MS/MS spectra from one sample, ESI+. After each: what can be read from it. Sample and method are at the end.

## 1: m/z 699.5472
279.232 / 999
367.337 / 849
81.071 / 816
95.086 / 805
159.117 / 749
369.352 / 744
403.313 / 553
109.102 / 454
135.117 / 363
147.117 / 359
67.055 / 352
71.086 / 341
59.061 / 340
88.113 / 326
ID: Fragments with one fitting formula: 159.117 C12H15+, 135.117 C10H15+, 109.102 C8H13+, 95.086 C7H11+, 88.113 C5H14N+, 81.071 C6H9+, 71.086 C5H11+, 67.055 C5H7+, 59.061 C2H7N2+. Retention 883 s.

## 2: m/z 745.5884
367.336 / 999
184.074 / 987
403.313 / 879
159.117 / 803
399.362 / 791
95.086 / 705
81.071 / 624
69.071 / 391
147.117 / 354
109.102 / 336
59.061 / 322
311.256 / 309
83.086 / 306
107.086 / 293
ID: Fragments with one fitting formula: 109.102 C8H13+, 107.086 C8H11+, 95.086 C7H11+, 83.086 C6H11+, 81.071 C6H9+, 69.071 C5H9+, 59.061 C2H7N2+. Retention 883 s.

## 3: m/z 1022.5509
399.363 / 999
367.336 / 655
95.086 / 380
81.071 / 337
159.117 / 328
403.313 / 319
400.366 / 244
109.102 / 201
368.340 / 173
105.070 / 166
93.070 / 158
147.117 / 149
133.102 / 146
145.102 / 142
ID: Fragments with one fitting formula: 147.117 C11H15+, 145.102 C11H13+, 133.102 C10H13+, 109.102 C8H13+, 105.070 C8H9+, 95.086 C7H11+, 93.070 C7H9+, 81.071 C6H9+. Retention 884 s.

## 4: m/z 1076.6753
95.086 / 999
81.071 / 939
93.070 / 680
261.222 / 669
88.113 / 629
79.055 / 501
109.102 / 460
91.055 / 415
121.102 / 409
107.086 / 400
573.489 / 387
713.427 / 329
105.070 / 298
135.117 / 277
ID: Fragments with one fitting formula: 135.117 C10H15+, 121.102 C9H13+, 109.102 C8H13+, 107.086 C8H11+, 105.070 C8H9+, 95.086 C7H11+, 93.070 C7H9+, 91.055 C7H7+, 88.113 C5H14N+, 81.071 C6H9+, 79.055 C6H7+. Retention 885 s.

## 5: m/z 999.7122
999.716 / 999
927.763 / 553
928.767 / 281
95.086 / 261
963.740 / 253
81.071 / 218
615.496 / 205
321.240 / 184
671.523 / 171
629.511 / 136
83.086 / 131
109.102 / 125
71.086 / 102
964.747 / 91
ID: Neutral losses: HCl to 963.740. Fragments with one fitting formula: 109.102 C8H13+, 95.086 C7H11+, 83.086 C6H11+, 81.071 C6H9+, 71.086 C5H11+. Retention 885 s.

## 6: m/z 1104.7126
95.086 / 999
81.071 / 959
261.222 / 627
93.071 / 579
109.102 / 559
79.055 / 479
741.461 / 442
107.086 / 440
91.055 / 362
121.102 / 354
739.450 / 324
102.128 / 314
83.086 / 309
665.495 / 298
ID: Fragments with one fitting formula: 121.102 C9H13+, 109.102 C8H13+, 107.086 C8H11+, 102.128 C6H16N+, 95.086 C7H11+, 93.071 C7H9+, 91.055 C7H7+, 83.086 C6H11+, 81.071 C6H9+, 79.055 C6H7+. Retention 885 s.

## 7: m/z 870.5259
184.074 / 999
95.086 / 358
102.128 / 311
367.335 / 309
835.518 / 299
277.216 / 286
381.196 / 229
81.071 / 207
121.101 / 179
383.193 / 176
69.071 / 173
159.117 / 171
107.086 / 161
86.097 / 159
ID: Fragments with one fitting formula: 159.117 C12H15+, 121.101 C9H13+, 107.086 C8H11+, 102.128 C6H16N+, 95.086 C7H11+, 86.097 C5H12N+, 81.071 C6H9+, 69.071 C5H9+. Retention 886 s.

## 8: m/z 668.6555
60.045 / 999 C2H6NO+
650.645 / 818 C42H84NO3+ (H2O lost)
668.656 / 687 precursor
264.269 / 586 C18H34N+
282.279 / 522 C18H36NO+
300.290 / 377 C18H38NO2+
651.647 / 303
95.086 / 188 C7H11+
368.389 / 158 C24H50NO+
318.300 / 152 C18H40NO3+
57.071 / 148 C4H9+
71.086 / 140 C5H11+
552.609 / 140 C37H78NO+
81.071 / 132 C6H9+
ID: Probably Cer 42:0;O3, C42H85NO4, as [M+H]+. Retention 886 s.

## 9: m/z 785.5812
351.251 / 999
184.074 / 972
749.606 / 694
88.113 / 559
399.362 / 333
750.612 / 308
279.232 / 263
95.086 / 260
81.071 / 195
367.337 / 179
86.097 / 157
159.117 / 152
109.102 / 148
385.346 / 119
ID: Neutral losses: HCl to 749.606. Fragments with one fitting formula: 159.117 C12H15+, 109.102 C8H13+, 95.086 C7H11+, 88.113 C5H14N+, 86.097 C5H12N+, 81.071 C6H9+. Retention 887 s.

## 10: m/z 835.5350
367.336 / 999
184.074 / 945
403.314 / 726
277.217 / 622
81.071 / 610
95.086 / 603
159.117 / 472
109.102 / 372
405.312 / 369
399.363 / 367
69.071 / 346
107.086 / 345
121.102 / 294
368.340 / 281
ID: Fragments with one fitting formula: 159.117 C12H15+, 121.102 C9H13+, 109.102 C8H13+, 107.086 C8H11+, 95.086 C7H11+, 81.071 C6H9+, 69.071 C5H9+. Retention 887 s.

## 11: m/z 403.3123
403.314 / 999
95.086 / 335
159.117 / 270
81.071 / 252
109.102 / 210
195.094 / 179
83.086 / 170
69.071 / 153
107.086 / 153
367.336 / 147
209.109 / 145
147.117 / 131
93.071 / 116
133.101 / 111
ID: Formula candidates: C28H39N2+, score 0.13. Neutral losses: HCl to 367.336. Fragments with one fitting formula: 147.117 C11H15+, 133.101 C10H13+, 109.102 C8H13+, 107.086 C8H11+, 95.086 C7H11+, 93.071 C7H9+, 83.086 C6H11+, 81.071 C6H9+, 69.071 C5H9+. Retention 888 s.

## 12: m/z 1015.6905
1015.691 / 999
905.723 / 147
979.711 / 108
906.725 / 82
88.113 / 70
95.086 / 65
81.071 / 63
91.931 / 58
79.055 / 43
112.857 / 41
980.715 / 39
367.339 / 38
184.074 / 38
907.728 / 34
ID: Fragments with one fitting formula: 95.086 C7H11+, 88.113 C5H14N+, 81.071 C6H9+, 79.055 C6H7+. Retention 889 s.

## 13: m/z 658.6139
658.613 / 999 precursor
336.249 / 111
60.045 / 108 C2H6NO+
89.060 / 57
334.251 / 44
91.933 / 37
335.256 / 33 C19H36NaO3+
133.087 / 32
459.283 / 24
57.071 / 23 C4H9+
95.086 / 23 C7H11+
71.086 / 20 C5H11+
85.102 / 19 C6H13+
318.239 / 11
ID: Tentative composition C41H81NNaO3+. This ion alone may not settle the call. Retention 889 s.

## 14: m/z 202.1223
202.123 / 999 precursor
174.092 / 403 C11H12NO+ (C2H4 lost)
175.095 / 37
173.084 / 15
145.089 / 10
102.092 / 8
159.011 / 6
ID: Tentatively 6-ethoxy-2,4-dimethylquinoline, CCOc1ccc2nc(C)cc(C)c2c1 (C13H15NO, [M+H]+). Retention 889 s.
Possible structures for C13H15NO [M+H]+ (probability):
  6-ethoxy-2,4-dimethylquinoline, CCOc1ccc2nc(C)cc(C)c2c1 67%
  other 33%

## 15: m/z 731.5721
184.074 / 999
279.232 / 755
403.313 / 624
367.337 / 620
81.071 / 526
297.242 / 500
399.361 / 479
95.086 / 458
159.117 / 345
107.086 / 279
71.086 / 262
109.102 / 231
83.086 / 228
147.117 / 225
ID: Formula candidates: C40H80N2O7P+, score 0.14. Fragments with one fitting formula: 159.117 C12H15+, 147.117 C11H15+, 109.102 C8H13+, 107.086 C8H11+, 95.086 C7H11+, 83.086 C6H11+, 81.071 C6H9+, 71.086 C5H11+. Retention 889 s.

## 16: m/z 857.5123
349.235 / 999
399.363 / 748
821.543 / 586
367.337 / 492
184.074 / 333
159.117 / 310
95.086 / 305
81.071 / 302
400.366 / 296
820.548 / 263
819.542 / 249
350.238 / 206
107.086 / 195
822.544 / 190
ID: Neutral losses: HCl to 821.543. Fragments with one fitting formula: 107.086 C8H11+, 95.086 C7H11+, 81.071 C6H9+. Retention 890 s.

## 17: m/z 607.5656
607.567 / 999 precursor
71.086 / 396 C5H11+
57.071 / 319 C4H9+
95.086 / 314 C7H11+
85.102 / 248 C6H13+
81.071 / 213 C6H9+
109.102 / 138 C8H13+
67.055 / 138 C5H7+
83.086 / 126 C6H11+
97.102 / 124 C7H13+
69.071 / 99 C5H9+
123.117 / 61 C9H15+
111.117 / 50 C8H15+
267.268 / 44 C18H35O+
ID: Ion C39H75O4+, likely [M+H-H2O]+ of C39H76O5; structure open. Class: Glycerolipids. Retention 890 s.

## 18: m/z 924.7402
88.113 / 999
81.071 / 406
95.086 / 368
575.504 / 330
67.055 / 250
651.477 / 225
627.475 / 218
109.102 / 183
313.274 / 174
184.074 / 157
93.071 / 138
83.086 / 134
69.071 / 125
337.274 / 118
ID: Fragments with one fitting formula: 109.102 C8H13+, 95.086 C7H11+, 93.071 C7H9+, 88.113 C5H14N+, 83.086 C6H11+, 81.071 C6H9+, 69.071 C5H9+, 67.055 C5H7+. Retention 890 s.

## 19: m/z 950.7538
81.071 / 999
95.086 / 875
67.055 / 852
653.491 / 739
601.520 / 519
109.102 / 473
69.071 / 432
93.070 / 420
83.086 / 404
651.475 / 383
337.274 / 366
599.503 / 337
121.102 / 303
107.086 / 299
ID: Fragments with one fitting formula: 121.102 C9H13+, 109.102 C8H13+, 107.086 C8H11+, 95.086 C7H11+, 93.070 C7H9+, 83.086 C6H11+, 81.071 C6H9+, 69.071 C5H9+, 67.055 C5H7+. Retention 892 s.

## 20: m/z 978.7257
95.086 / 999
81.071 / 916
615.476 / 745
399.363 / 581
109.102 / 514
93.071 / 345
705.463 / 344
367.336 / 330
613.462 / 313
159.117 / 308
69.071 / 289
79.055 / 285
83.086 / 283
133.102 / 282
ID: Fragments with one fitting formula: 159.117 C12H15+, 133.102 C10H13+, 109.102 C8H13+, 95.086 C7H11+, 93.071 C7H9+, 83.086 C6H11+, 81.071 C6H9+, 79.055 C6H7+, 69.071 C5H9+. Retention 892 s.

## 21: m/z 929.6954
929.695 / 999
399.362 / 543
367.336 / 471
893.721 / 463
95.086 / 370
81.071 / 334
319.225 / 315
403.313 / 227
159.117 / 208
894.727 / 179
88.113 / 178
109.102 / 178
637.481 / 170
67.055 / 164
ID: Neutral losses: HCl to 893.721. Fragments with one fitting formula: 109.102 C8H13+, 95.086 C7H11+, 88.113 C5H14N+, 81.071 C6H9+, 67.055 C5H7+. Retention 892 s.

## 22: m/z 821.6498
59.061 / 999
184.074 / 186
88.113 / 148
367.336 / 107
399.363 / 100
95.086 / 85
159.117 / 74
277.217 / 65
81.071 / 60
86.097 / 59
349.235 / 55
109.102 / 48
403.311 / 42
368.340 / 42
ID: Fragments with one fitting formula: 159.117 C12H15+, 95.086 C7H11+, 88.113 C5H14N+, 86.097 C5H12N+, 81.071 C6H9+, 59.061 C2H7N2+. Retention 892 s.

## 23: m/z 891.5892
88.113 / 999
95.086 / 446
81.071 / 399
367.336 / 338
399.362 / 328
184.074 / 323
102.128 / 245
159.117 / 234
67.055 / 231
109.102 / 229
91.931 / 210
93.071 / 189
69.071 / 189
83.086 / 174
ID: Fragments with one fitting formula: 159.117 C12H15+, 109.102 C8H13+, 102.128 C6H16N+, 95.086 C7H11+, 93.071 C7H9+, 88.113 C5H14N+, 83.086 C6H11+, 81.071 C6H9+, 69.071 C5H9+, 67.055 C5H7+. Retention 892 s.

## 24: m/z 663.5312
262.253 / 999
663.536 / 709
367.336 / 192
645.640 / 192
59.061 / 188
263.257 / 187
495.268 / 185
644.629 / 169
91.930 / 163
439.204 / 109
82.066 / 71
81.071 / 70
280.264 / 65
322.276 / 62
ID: Composition C39H76KO5+; not identified further. This ion alone may not settle the call. Some main peaks are unassigned, so the spectrum may be mixed. Retention 893 s.

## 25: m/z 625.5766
607.566 / 999 C39H75O4+ (H2O lost)
341.305 / 848 C21H41O3+
71.086 / 523 C5H11+
57.071 / 399 C4H9+
95.086 / 387 C7H11+
85.102 / 345 C6H13+
608.570 / 296
81.071 / 270 C6H9+
109.102 / 186 C8H13+
97.102 / 186 C7H13+
83.086 / 157 C6H11+
67.055 / 150 C5H7+
342.309 / 131
69.071 / 128 C5H9+
ID: Ion C39H77O5+, likely [M+H]+ of C39H76O5; structure open. Retention 893 s.

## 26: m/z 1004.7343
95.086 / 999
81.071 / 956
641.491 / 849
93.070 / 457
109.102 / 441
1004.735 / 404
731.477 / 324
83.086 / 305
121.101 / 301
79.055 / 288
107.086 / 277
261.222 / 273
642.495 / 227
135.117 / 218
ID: Fragments with one fitting formula: 135.117 C10H15+, 121.101 C9H13+, 109.102 C8H13+, 107.086 C8H11+, 95.086 C7H11+, 93.070 C7H9+, 83.086 C6H11+, 81.071 C6H9+, 79.055 C6H7+. Retention 893 s.

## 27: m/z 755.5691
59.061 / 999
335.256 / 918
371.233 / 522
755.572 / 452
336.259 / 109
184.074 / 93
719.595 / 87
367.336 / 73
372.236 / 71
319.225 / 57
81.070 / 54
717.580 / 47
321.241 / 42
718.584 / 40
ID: Formula candidates: C42H80N2O7P+, score 0.21. Fragments with one fitting formula: 81.070 C6H9+, 59.061 C2H7N2+. Retention 893 s.

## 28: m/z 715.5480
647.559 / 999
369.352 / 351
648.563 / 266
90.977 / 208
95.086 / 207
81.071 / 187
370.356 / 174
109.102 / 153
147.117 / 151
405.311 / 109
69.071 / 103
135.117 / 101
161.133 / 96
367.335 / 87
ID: Formula candidates: C39H75N2O9+, score 0.25. Fragments with one fitting formula: 161.133 C12H17+, 135.117 C10H15+, 109.102 C8H13+, 95.086 C7H11+, 81.071 C6H9+, 69.071 C5H9+. Retention 893 s.

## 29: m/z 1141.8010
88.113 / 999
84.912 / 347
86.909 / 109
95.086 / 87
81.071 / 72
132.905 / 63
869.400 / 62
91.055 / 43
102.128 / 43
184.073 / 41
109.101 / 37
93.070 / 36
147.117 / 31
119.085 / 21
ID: Fragments with one fitting formula: 95.086 C7H11+, 88.113 C5H14N+, 81.071 C6H9+. Retention 893 s.

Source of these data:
Organism or sample type: Homo sapiens
MS platform: Q-Exactive
Preparation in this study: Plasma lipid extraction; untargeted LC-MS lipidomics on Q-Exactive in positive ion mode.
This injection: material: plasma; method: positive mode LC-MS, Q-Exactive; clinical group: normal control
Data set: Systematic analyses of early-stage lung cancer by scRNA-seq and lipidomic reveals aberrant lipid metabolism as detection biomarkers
